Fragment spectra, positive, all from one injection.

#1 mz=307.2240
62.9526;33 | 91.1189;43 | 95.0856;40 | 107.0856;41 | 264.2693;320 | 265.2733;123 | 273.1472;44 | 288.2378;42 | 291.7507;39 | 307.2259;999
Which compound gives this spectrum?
By mass alone: 107.0856 C8H11+, 95.0856 C7H11+. No confident formula. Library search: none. RT 6.8 min.

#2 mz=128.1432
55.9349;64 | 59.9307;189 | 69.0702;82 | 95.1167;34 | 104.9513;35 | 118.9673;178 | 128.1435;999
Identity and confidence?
Composition C8H18N+; not identified further. RT 9.1 min.

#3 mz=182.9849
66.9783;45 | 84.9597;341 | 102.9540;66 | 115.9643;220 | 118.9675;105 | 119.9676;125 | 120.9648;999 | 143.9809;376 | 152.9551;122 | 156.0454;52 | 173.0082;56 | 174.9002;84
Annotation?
Reads as inorganic or metal-containing ion. (p = 0.80). RT 12.0 min.

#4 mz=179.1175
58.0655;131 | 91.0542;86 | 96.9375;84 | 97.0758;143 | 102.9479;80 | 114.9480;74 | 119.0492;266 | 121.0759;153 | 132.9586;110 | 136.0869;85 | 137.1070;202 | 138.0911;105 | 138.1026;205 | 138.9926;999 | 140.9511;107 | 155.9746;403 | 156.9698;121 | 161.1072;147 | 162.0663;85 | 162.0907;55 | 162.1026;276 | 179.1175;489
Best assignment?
Best ion formula, uncertain: C10H15N2O+. The call may need more than this one scan. RT 11.8 min.

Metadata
Species: Mus musculus
MS platform: Q Exactive
Study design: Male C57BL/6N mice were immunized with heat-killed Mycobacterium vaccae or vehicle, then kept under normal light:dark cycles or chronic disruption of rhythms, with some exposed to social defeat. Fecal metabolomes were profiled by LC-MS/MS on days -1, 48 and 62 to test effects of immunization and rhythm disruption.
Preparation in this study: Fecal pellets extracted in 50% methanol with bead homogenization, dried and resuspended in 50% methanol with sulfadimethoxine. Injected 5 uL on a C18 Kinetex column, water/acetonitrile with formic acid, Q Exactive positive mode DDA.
Material: feces
Time: day 62
Method: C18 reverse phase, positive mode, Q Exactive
Latitude and longitude as deposited: 40.10 N, 107.25 W
Setting: chronic disruption of rhythms
Strain: C57BL/6N
Social defeat: SD
Treatment: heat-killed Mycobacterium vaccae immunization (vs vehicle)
Dataset: ONR Primary - Stool
